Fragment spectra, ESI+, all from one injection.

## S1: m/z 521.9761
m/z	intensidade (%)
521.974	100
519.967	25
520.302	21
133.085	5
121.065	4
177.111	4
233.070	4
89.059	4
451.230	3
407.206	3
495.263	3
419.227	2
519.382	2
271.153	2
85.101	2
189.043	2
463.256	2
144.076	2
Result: By mass alone: 89.059 C4H9O2+, 85.101 C6H13+. Often a marker: 89.059 (polyethylene glycol unit); isomers are possible. No formula scored well. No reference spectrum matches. Eluted at 6.9 min.

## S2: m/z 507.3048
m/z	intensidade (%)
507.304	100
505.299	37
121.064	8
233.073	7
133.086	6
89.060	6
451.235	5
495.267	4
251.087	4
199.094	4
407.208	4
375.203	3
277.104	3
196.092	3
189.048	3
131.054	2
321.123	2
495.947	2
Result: By mass alone: 89.060 C4H9O2+. Often a marker: 89.060 (polyethylene glycol unit); isomers are possible. No formula scored well. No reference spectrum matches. Eluted at 7.0 min.

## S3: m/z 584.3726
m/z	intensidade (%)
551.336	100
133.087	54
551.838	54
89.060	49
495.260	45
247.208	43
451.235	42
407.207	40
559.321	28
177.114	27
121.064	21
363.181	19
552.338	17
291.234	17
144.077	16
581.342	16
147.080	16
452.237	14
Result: By mass alone: 89.060 C4H9O2+. Often a marker: 89.060 (polyethylene glycol unit); isomers are possible. No formula scored well. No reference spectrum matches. Eluted at 7.0 min.

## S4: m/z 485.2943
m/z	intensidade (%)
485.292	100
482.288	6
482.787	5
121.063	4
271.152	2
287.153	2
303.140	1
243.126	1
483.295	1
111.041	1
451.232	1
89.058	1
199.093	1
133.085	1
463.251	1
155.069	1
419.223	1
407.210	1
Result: By mass alone: 89.058 C4H9O2+. Often a marker: 89.058 (polyethylene glycol unit); isomers are possible. No formula scored well. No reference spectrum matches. Eluted at 7.1 min.

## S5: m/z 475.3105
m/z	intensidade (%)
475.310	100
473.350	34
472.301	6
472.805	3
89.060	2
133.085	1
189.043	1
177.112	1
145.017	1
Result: Ion formula probably C27H43N2O5+. The call may need more than this one scan. Eluted at 7.2 min.

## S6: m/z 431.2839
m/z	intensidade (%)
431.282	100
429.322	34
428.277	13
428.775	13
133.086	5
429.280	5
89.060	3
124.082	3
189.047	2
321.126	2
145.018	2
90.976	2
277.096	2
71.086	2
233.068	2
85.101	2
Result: By mass alone: 89.060 C4H9O2+, 85.101 C6H13+, 71.086 C5H11+. No formula scored well. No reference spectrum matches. Eluted at 7.2 min.

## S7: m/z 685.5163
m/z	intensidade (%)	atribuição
133.085	100	C6H13O3+
89.059	62	C4H9O2+
177.112	54	C8H17O4+
619.444	38
127.149	17	C9H19+
355.284	17	C21H39O4+
620.447	12
221.136	11	C10H21O5+
183.213	10
85.100	9	C6H13+
134.088	9
87.044	8	C4H7O2+
117.088	8	C6H13O2+
161.120	7
128.151	5
113.135	5
227.241	5
683.413	5
Result: Likely formula C35H72O12 ([M+H]+, ion C35H73O12+). Eluted at 7.4 min.
Possible structures for C35H72O12 [M+H]+ (probability): CCCCCCCCCCCCCOCCOCCOCCOCCOCCOCCOCCOCCOCCOCCOCCO (0.42); CC(C)CCCCCCCCCCOCCOCCOCCOCCOCCOCCOCCOCCOCCOCCOCCO (0.05); something else (0.53)

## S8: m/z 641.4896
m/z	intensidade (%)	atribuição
133.085	100	C6H13O3+
89.059	50	C4H9O2+
177.113	38
325.196	22	C18H29O5+
337.105	11
639.383	11
85.102	9	C6H13+
99.115	8	C7H15+
575.413	8	C31H59O9+
113.131	8	C8H17+
311.264	8
638.431	7
183.208	7	C13H27+
221.140	7
83.087	6
127.148	6	C9H19+
192.105	6
283.178	6
Result: Likely formula C33H68O11 ([M+H]+, ion C33H69O11+). Eluted at 7.4 min.
Possible structures for C33H68O11 [M+H]+ (probability): C13-Alcohol-10-ethoxylate, CCCCCCCCCCCCCOCCOCCOCCOCCOCCOCCOCCOCCOCCOCCO (0.44); CC(C)CCCCCCCCCCOCCOCCOCCOCCOCCOCCOCCOCCOCCOCCO (0.05); something else (0.51)

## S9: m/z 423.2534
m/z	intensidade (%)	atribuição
180.990	100	C4H6O6P+
162.979	38	C4H4O5P+
134.984	24	C3H4O4P+
152.995	21	C3H6O5P+
181.993	5
237.053	5	C8H14O6P+
199.000	4
Result: [M+H]+ of C20H39O7P; best candidate, uncertain: dibutyl 2-dibutoxyphosphorylbutanedioate, CCCCOC(=O)CC(C(=O)OCCCC)P(=O)(OCCCC)OCCCC. This scan alone may not settle the call. Eluted at 7.5 min.
Possible structures for C20H39O7P [M+H]+ (probability): dibutyl 2-dibutoxyphosphorylbutanedioate, CCCCOC(=O)CC(C(=O)OCCCC)P(=O)(OCCCC)OCCCC (0.51); something else (0.49)

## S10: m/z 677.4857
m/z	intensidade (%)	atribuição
677.486	100	C35H70N2O8P+ (precursor)
184.074	4	C12H10NO+
675.463	1
365.134	1
619.455	1
86.095	1	C5H12N+
Result: Ion formula probably C35H70N2O8P+. Eluted at 7.5 min.

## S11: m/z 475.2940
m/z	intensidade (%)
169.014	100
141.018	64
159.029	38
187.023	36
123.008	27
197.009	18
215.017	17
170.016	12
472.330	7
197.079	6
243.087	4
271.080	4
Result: Ion formula probably C28H44O4P+. This scan alone may not settle the call. Much of the strong signal is not assigned to this ion. Eluted at 7.7 min.

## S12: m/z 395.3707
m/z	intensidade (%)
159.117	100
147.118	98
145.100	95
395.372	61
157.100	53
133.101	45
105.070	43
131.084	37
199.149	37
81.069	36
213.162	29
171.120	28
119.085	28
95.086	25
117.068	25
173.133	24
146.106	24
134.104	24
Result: By mass alone: 95.086 C7H11+. No formula scored well. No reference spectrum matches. Eluted at 7.8 min.

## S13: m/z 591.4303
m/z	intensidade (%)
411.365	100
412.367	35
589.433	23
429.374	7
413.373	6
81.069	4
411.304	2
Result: Ion formula probably C35H59O7+. This scan alone may not settle the call. Eluted at 8.0 min.

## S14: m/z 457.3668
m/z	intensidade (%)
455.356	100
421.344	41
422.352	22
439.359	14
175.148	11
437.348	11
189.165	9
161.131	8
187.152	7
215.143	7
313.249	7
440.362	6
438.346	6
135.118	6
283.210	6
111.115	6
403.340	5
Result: Ion formula probably C30H49O3+. This scan alone may not settle the call. Eluted at 8.1 min.

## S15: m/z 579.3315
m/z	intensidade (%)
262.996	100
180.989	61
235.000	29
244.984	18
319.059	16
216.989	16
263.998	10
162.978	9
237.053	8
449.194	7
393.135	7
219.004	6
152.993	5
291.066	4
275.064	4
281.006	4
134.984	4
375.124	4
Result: Ion formula probably C28H52O10P+. This scan alone may not settle the call. Eluted at 8.3 min.

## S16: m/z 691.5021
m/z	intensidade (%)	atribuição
184.073	100
691.502	41	C36H72N2O8P+ (precursor)
549.487	7
185.076	7
550.497	4	C31H69NO4P+
689.421	2
Result: Tentatively the lipid PC 28:2 (C36H68NO8P, [M+NH4]+). This scan alone may not settle the call. Eluted at 8.4 min.

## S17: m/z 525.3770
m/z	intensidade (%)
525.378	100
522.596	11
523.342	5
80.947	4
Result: Ion formula probably C28H54NaO7+. This scan alone may not settle the call. Eluted at 8.6 min.

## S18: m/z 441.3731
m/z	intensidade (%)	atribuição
441.372	100	C30H49O2+ (precursor)
287.237	12	C20H31O+
149.095	9	C10H13O+
235.170	7
135.116	5	C10H15+
233.189	5	C16H25O+
189.162	4	C14H21+
121.100	4	C9H13+
137.130	4	C10H17+
288.241	4
107.084	4	C8H11+
95.085	3	C7H11+
123.117	3	C9H15+
149.132	3	C11H17+
423.366	3
205.195	3	C15H25+
133.100	3	C10H13+
177.162	3	C13H21+
Result: [M+H]+ of C30H48O2, probably 11-oxo-alpha-amyrin, CC1CCC2(C)CCC3(C)C(=CC(=O)C4C5(C)CCC(O)C(C)(C)C5CCC43C)C2C1C. Class: Prenol lipids. Eluted at 9.0 min.
Possible structures for C30H48O2 [M+H]+ (probability): 11-oxo-alpha-amyrin, CC1CCC2(C)CCC3(C)C(=CC(=O)C4C5(C)CCC(O)C(C)(C)C5CCC43C)C2C1C (0.71); 11-oxo-beta-amyrin, CC1(C)CCC2(C)CCC3(C)C(=CC(=O)C4C5(C)CCC(O)C(C)(C)C5CCC43C)C2C1 (0.16); something else (0.13)

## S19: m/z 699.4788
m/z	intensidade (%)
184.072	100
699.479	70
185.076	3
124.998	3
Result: Tentatively the lipid PC 30:4 (C38H68NO8P, [M+H]+). The selected precursor is its M+1 isotope peak. Eluted at 9.1 min.

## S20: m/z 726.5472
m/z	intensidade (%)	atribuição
585.526	100
586.530	53
666.488	31
542.492	28
184.073	18
543.493	13
330.281	12
85.101	12	C6H13+
587.535	11
667.492	11
361.271	11
146.980	10	C2H5NaO4P+
723.399	9
99.114	6	C7H15+
726.547	6
203.178	6	C15H23+
113.131	6	C8H17+
107.086	5	C8H11+
Result: Ion formula probably C39H78NNaO7P+. Another ion of the same compound would help confirm this. Eluted at 9.4 min.

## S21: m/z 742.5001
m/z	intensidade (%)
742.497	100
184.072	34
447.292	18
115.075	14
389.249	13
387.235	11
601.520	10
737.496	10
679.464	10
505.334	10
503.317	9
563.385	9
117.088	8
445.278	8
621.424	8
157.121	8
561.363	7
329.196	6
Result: Tentative formulas, best first: C40H73NO9P+ (score 0.23, explains 91%). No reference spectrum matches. Eluted at 9.5 min.

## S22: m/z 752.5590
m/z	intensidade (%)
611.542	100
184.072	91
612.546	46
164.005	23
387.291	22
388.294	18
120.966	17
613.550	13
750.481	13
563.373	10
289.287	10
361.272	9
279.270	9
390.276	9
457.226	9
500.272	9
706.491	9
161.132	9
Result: Ion formula probably C43H79NO7P+. Eluted at 9.6 min.

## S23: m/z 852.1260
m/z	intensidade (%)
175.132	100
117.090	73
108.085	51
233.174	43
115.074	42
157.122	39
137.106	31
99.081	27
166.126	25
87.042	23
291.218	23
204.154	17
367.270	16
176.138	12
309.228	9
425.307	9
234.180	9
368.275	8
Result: By mass alone: 87.042 C4H7O2+. No formula scored well. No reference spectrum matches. Eluted at 10.3 min.

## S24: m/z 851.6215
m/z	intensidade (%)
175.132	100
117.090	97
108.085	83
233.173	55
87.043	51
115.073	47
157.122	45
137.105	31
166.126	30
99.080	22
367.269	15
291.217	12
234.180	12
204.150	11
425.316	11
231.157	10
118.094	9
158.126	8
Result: By mass alone: 87.043 C4H7O2+. No formula scored well. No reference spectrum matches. Eluted at 10.3 min.

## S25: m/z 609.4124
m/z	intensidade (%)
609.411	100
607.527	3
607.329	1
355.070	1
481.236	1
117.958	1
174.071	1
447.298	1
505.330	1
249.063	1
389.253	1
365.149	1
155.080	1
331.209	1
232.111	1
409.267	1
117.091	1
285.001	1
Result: Reads as siloxane background ion. This scan alone may not settle the call. Eluted at 10.5 min.

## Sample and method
Sample origin: Homo sapiens
Instrument: maXis
Treatment: after probiotic supplement
Clinical group: pregnant
Material: vaginal swab
Method: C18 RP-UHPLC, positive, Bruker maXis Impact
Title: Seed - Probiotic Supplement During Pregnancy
